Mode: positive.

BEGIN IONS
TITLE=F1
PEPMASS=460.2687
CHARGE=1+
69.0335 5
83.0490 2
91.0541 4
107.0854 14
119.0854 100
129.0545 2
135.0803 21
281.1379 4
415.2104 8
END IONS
Best ion formula, uncertain: C26H38NO6+. This scan alone may not settle the call. Confidence 0.70. tR 393 s.
Fragment ions: 415.2104: C24H31O6+ (C2H7N lost) | 135.0803: C9H11O+ | 119.0854: C9H11+ | 107.0854: C8H11+ | 69.0335: C4H5O+

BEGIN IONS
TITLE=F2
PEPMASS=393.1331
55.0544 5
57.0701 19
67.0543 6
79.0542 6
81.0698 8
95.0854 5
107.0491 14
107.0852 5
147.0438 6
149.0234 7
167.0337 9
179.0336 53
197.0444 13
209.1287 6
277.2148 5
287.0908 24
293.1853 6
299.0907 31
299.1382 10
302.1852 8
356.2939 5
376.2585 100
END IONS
C23H21O6+; most likely C23H20O6 as [M+H]+. No structure assigned. Confidence 0.96. tR 383 s.
Possible structures for C23H20O6 [M+H]+ (probability): COc1cc(O)c(Cc2ccccc2O)c(O)c1C(=O)C=Cc1ccc(O)cc1: 0.18 | Methylphelligrin B, COc1cc(O)c2c(c1Cc1ccccc1O)OC(c1ccc(O)cc1)CC2=O: 0.08 | COc1cc(O)c(Cc2ccccc2O)c2c1C(=O)CC(c1ccc(O)cc1)O2 (in silico): 0.04 | something else: 0.70
Fragment ions: 299.0907: C17H15O5+ (C6H6O lost) | 287.0908: C16H15O5+ | 197.0444: C9H9O5+ | 179.0336: C9H7O4+ | 167.0337: C8H7O4+ | 149.0234: C8H5O3+ | 147.0438: C9H7O2+ | 107.0852: C8H11+ | 107.0491: C7H7O+ | 95.0854: C7H11+ | 81.0698: C6H9+ | 79.0542: C6H7+ | 67.0543: C5H7+ | 57.0701: C4H9+ | 55.0544: C4H7+

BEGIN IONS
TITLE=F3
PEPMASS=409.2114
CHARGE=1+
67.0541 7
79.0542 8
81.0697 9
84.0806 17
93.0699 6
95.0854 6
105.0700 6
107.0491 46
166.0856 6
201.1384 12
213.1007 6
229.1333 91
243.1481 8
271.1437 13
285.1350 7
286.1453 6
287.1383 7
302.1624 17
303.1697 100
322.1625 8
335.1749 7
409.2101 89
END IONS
Best ion formula, uncertain: C24H29N2O4+. Confidence 0.65. tR 403 s.
Fragment ions: 409.2101: C24H29N2O4+ (precursor) | 335.1749: C21H23N2O2+ (C3H6O2 lost) | 303.1697: C17H23N2O3+ | 302.1624: C17H22N2O3+• | 287.1383: C16H19N2O3+ | 271.1437: C16H19N2O2+ | 243.1481: C15H19N2O+ | 229.1333: C14H17N2O+ | 201.1384: C13H17N2+ | 166.0856: C9H12NO2+ | 107.0491: C7H7O+ | 105.0700: C8H9+ | 95.0854: C7H11+ | 93.0699: C7H9+ | 84.0806: C5H10N+ | 81.0697: C6H9+ | 79.0542: C6H7+ | 67.0541: C5H7+

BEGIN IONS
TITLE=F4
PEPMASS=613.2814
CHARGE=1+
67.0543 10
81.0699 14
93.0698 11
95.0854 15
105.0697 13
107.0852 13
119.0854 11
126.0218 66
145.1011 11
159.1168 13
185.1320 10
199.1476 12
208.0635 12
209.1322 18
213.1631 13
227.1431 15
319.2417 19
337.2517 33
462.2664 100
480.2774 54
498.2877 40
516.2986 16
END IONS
Composition C26H49N2O10S2+; not identified further. Class: Steroids and steroid derivatives. Confidence 0.97. tR 394 s.
Fragment ions: 516.2986: C26H46NO7S+ (H3NO3S lost) | 227.1431: C16H19O+ | 213.1631: C16H21+ | 208.0635: C7H14NO4S+ | 199.1476: C15H19+ | 185.1320: C14H17+ | 159.1168: C12H15+ | 145.1011: C11H13+ | 126.0218: C2H8NO3S+ | 119.0854: C9H11+ | 107.0852: C8H11+ | 105.0697: C8H9+ | 95.0854: C7H11+ | 93.0698: C7H9+ | 81.0699: C6H9+ | 67.0543: C5H7+

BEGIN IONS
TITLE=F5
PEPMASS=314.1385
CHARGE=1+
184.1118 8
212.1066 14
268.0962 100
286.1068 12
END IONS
[M+H]+ of C18H19NO4; best candidate, uncertain: Coumarin 314, CCOC(=O)c1cc2cc3c4c(c2oc1=O)CCCN4CCC3. Class: Coumarins and derivatives. Confidence 0.52. tR 382 s.
Possible structures for C18H19NO4 [M+H]+ (probability): Coumarin 314, CCOC(=O)c1cc2cc3c4c(c2oc1=O)CCCN4CCC3: 0.52 | something else: 0.48
Fragment ions: 286.1068: C16H16NO4+ (C2H4 lost) | 268.0962: C16H14NO3+ (C2H6O lost) | 212.1066: C14H14NO+ | 184.1118: C13H14N+

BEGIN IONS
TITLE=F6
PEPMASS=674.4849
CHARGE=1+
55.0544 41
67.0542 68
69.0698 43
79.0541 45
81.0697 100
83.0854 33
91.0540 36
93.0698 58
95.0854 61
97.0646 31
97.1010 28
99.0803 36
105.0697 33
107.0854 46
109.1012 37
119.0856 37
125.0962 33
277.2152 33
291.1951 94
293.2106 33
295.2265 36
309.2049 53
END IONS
Best ion formula, uncertain: C36H68NO10+. This ion alone may not settle the call. Confidence 0.67. tR 393 s.
Fragment ions: 309.2049: C18H29O4+ | 295.2265: C18H31O3+ | 293.2106: C18H29O3+ | 291.1951: C18H27O3+ | 277.2152: C18H29O2+ | 125.0962: C8H13O+ | 119.0856: C9H11+ | 109.1012: C8H13+ | 107.0854: C8H11+ | 105.0697: C8H9+ | 99.0803: C6H11O+ | 97.1010: C7H13+ | 97.0646: C6H9O+ | 95.0854: C7H11+ | 93.0698: C7H9+ | 91.0540: C7H7+ | 83.0854: C6H11+ | 81.0697: C6H9+ | 79.0541: C6H7+ | 69.0698: C5H9+ | 67.0542: C5H7+ | 55.0544: C4H7+

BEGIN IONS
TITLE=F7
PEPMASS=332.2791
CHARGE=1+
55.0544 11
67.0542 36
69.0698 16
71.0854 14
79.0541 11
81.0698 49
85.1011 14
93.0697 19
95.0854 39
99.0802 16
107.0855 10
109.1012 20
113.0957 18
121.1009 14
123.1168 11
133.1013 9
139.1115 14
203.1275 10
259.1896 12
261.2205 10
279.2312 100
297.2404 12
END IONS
C18H38NO4+; most likely C18H34O4 as [M+NH4]+. No structure assigned. Confidence 0.96. tR 395 s.
Fragment ions: 279.2312: C18H31O2+ (2 H2O + NH3 lost) | 261.2205: C18H29O+ (H9NO3 lost) | 259.1896: C14H27O4+ (C4H11N lost) | 203.1275: C10H19O4+ | 139.1115: C9H15O+ | 133.1013: C10H13+ | 123.1168: C9H15+ | 121.1009: C9H13+ | 113.0957: C7H13O+ | 109.1012: C8H13+ | 107.0855: C8H11+ | 99.0802: C6H11O+ | 95.0854: C7H11+ | 93.0697: C7H9+ | 85.1011: C6H13+ | 81.0698: C6H9+ | 79.0541: C6H7+ | 71.0854: C5H11+ | 69.0698: C5H9+ | 67.0542: C5H7+ | 55.0544: C4H7+

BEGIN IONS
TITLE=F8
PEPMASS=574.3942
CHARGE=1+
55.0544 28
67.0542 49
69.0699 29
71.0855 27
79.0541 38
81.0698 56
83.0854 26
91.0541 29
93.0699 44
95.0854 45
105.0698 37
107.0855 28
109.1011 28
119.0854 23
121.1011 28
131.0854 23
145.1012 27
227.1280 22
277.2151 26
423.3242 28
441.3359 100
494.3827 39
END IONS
Formula candidates: C30H56NO9+, score 0.80. Under C30H56NO9+: peaks explained: 494.3827 C29H52NO5+, 441.3359 C29H45O3+, 423.3242 C29H43O2+, 277.2151 C18H29O2+, 227.1280 C12H19O4+, 145.1012 C11H13+, 131.0854 C10H11+, 121.1011 C9H13+, 119.0854 C9H11+, 109.1011 C8H13+, 107.0855 C8H11+, 105.0698 C8H9+, 95.0854 C7H11+, 93.0699 C7H9+, 91.0541 C7H7+, 83.0854 C6H11+, 81.0698 C6H9+, 79.0541 C6H7+, 71.0855 C5H11+, 69.0699 C5H9+, 67.0542 C5H7+, 55.0544 C4H7+. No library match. tR 400 s.

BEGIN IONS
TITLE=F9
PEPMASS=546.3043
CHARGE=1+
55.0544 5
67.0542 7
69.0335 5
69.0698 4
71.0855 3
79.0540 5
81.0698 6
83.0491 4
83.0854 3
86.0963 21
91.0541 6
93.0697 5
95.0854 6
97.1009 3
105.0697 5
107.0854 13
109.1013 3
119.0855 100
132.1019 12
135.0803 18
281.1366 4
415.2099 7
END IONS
By mass alone: 135.0803 C9H11O+, 132.1019 C6H14NO2+, 119.0855 C9H11+, 107.0854 C8H11+, 95.0854 C7H11+, 93.0697 C7H9+, 91.0541 C7H7+, 86.0963 C5H12N+, 81.0698 C6H9+, 79.0540 C6H7+, 67.0542 C5H7+. Often a marker: 86.0963 (leucine or isoleucine immonium); isomers are possible. Formula candidates: C30H44NO8+, score 0.15. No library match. tR 395 s.

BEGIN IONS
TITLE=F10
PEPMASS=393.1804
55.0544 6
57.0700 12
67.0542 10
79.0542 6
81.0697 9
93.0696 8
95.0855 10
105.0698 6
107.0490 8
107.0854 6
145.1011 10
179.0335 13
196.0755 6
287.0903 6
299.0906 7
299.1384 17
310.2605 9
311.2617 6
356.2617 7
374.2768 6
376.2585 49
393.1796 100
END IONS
By mass alone: 145.1011 C11H13+, 107.0854 C8H11+, 107.0490 C7H7O+, 105.0698 C8H9+, 95.0855 C7H11+, 93.0696 C7H9+, 81.0697 C6H9+, 79.0542 C6H7+, 67.0542 C5H7+, 57.0700 C4H9+, 55.0544 C4H7+. No formula scored well. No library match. tR 387 s.

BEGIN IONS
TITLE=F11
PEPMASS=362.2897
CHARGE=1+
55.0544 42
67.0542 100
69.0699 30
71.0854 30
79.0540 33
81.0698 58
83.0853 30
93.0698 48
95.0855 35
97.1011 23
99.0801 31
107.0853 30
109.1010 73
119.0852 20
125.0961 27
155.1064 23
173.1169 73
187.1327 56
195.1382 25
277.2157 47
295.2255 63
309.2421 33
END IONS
C19H40NO5+; most likely C19H36O5 as [M+NH4]+. No structure assigned. Class: Fatty Acyls. Confidence 0.98. tR 402 s.
Fragment ions: 309.2421: C19H33O3+ (2 H2O + NH3 lost) | 295.2255: C18H31O3+ (CH9NO2 lost) | 277.2157: C18H29O2+ (CH11NO3 lost) | 195.1382: C12H19O2+ | 187.1327: C10H19O3+ | 173.1169: C9H17O3+ | 155.1064: C9H15O2+ | 125.0961: C8H13O+ | 119.0852: C9H11+ | 109.1010: C8H13+ | 107.0853: C8H11+ | 99.0801: C6H11O+ | 97.1011: C7H13+ | 95.0855: C7H11+ | 93.0698: C7H9+ | 83.0853: C6H11+ | 81.0698: C6H9+ | 79.0540: C6H7+ | 71.0854: C5H11+ | 69.0699: C5H9+ | 67.0542: C5H7+ | 55.0544: C4H7+

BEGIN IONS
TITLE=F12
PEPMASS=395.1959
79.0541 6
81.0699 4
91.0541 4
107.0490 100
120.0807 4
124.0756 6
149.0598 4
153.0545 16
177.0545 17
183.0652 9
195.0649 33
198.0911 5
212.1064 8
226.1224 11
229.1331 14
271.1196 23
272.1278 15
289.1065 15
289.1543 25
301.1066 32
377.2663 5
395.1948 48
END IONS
Best ion formula, uncertain: C23H27N2O4+. This scan alone may not settle the call. Confidence 0.88. tR 384 s.
Fragment ions: 395.1948: C23H27N2O4+ (precursor) | 289.1543: C16H21N2O3+ | 272.1278: C16H18NO3+ | 271.1196: C16H17NO3+• | 229.1331: C14H17N2O+ | 226.1224: C15H16NO+ | 212.1064: C14H14NO+ | 198.0911: C13H12NO+ | 195.0649: C10H11O4+ | 183.0652: C9H11O4+ | 177.0545: C10H9O3+ | 153.0545: C8H9O3+ | 149.0598: C9H9O2+ | 124.0756: C7H10NO+ | 107.0490: C7H7O+ | 81.0699: C6H9+ | 79.0541: C6H7+

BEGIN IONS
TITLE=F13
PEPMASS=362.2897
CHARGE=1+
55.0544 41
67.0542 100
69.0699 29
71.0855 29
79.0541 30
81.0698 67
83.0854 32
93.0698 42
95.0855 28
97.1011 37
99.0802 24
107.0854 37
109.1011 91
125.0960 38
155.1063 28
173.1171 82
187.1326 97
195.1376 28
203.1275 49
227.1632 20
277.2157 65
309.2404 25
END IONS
C19H40NO5+; most likely C19H36O5 as [M+NH4]+. No structure assigned. Class: Fatty Acyls. Confidence 0.99. tR 381 s.
Fragment ions: 277.2157: C18H29O2+ (CH11NO3 lost) | 203.1275: C10H19O4+ | 195.1376: C12H19O2+ | 187.1326: C10H19O3+ | 173.1171: C9H17O3+ | 155.1063: C9H15O2+ | 125.0960: C8H13O+ | 109.1011: C8H13+ | 107.0854: C8H11+ | 99.0802: C6H11O+ | 97.1011: C7H13+ | 95.0855: C7H11+ | 93.0698: C7H9+ | 83.0854: C6H11+ | 81.0698: C6H9+ | 79.0541: C6H7+ | 71.0855: C5H11+ | 69.0699: C5H9+ | 67.0542: C5H7+ | 55.0544: C4H7+

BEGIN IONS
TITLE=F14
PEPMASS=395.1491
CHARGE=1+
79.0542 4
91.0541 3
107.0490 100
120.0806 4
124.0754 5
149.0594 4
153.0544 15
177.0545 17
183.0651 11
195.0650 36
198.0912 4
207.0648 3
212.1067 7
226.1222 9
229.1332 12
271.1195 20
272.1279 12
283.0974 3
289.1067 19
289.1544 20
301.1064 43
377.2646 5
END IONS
[M+H]+ of C23H22O6; best candidate, uncertain: COc1cc(O)c(Cc2ccccc2O)c(O)c1C(=O)CCc1ccc(O)cc1. Confidence 0.58. tR 384 s.
Possible structures for C23H22O6 [M+H]+ (probability): COc1cc(O)c(Cc2ccccc2O)c(O)c1C(=O)CCc1ccc(O)cc1: 0.58 | something else: 0.42
Fragment ions: 301.1064: C17H17O5+ (C6H6O lost) | 289.1067: C16H17O5+ | 195.0650: C10H11O4+ | 183.0651: C9H11O4+ | 177.0545: C10H9O3+ | 153.0544: C8H9O3+ | 149.0594: C9H9O2+ | 107.0490: C7H7O+ | 79.0542: C6H7+

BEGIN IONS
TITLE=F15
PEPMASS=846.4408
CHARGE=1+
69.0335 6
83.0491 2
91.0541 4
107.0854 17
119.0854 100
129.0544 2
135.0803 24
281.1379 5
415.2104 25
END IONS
By mass alone: 135.0803 C9H11O+, 119.0854 C9H11+, 107.0854 C8H11+, 69.0335 C4H5O+. No formula scored well. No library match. tR 395 s.

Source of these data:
Sample origin: Mus musculus
Mass spectrometer: Q Exactive
Project: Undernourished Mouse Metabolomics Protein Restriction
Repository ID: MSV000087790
